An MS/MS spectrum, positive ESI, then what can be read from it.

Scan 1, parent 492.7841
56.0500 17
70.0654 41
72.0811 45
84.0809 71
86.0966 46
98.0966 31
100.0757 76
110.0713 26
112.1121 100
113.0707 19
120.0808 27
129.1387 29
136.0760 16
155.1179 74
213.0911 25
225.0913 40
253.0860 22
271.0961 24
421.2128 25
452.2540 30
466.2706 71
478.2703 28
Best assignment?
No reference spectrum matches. Formula: undetermined. Small ions: 155.1179 C8H15N2O+, 112.1121 C7H14N+, 100.0757 C5H10NO+. Retention 140 s.

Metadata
Source: Mus musculus
Mass spectrometer: Q Exactive
Extract: methanol-water (1:1)
Method: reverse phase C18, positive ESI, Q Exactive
Data set: ABX 3D Mouse Plates 1-16
